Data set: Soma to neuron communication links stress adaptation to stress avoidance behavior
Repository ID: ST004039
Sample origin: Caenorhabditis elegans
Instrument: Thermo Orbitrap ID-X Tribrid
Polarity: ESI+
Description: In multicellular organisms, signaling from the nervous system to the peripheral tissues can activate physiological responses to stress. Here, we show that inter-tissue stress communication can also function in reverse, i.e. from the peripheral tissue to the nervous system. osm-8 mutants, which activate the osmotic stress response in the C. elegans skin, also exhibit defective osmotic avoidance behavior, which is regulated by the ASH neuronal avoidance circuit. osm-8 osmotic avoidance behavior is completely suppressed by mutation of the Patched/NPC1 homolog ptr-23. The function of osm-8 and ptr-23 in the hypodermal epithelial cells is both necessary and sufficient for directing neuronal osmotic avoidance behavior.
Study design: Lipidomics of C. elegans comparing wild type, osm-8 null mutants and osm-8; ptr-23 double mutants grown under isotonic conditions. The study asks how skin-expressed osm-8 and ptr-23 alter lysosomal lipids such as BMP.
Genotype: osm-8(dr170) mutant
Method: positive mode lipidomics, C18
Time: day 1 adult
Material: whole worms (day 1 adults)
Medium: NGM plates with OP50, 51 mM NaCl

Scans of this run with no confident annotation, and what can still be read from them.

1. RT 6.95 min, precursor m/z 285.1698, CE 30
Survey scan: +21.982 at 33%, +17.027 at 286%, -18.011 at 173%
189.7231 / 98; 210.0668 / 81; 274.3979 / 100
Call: Ion formula probably C15H25O5+. This scan alone may not settle the call. Some main peaks are unassigned, so the spectrum may be mixed.

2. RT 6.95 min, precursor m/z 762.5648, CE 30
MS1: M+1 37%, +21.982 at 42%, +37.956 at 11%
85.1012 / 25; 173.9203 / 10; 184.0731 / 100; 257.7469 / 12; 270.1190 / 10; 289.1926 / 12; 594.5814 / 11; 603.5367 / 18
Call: C41H81NO9P+; most likely C41H80NO9P as [M+H]+. No structure assigned. This scan alone may not settle the call.
Peak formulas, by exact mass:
- 594.5814 C38H76NO3+
- 289.1926 C15H30O3P+
- 184.0731 C5H15NO4P+
- 85.1012 C6H13+

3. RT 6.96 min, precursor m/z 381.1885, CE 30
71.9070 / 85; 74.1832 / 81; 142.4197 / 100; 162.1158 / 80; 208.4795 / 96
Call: Ion formula probably C18H30NaO7+. Another ion of the same compound would help confirm this. Some main peaks are unassigned, so the spectrum may be mixed. The spectrum may be mixed.

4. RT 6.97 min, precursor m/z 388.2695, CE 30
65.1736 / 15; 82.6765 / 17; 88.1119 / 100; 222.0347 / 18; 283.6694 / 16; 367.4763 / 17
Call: Ion formula probably C20H38NO6+. This scan alone may not settle the call. The spectrum may be mixed.
Peak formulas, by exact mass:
- 88.1119 C5H14N+

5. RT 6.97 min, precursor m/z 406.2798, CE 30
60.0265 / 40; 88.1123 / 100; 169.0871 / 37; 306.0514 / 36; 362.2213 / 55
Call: Ion formula probably C20H40NO7+. Another ion of the same compound would help confirm this. The spectrum may be mixed.

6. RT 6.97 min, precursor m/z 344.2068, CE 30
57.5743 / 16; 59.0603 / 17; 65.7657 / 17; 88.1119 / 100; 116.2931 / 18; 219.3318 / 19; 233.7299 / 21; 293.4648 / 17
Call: Ion formula probably C17H30NO6+. Another ion of the same compound would help confirm this. Some main peaks are unassigned, so the spectrum may be mixed. The spectrum may be mixed.

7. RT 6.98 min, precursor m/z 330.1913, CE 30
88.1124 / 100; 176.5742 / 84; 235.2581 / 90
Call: Ion formula probably C16H28NO6+. This scan alone may not settle the call. Some main peaks are unassigned, so the spectrum may be mixed. The spectrum may be mixed.

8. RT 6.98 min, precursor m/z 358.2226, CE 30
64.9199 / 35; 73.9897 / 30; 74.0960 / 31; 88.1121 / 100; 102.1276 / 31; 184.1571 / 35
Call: Ion formula probably C18H32NO6+. This scan alone may not settle the call. The spectrum may be mixed.
Peak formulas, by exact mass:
- 102.1276 C6H16N+
- 88.1121 C5H14N+
- 74.0960 C4H12N+
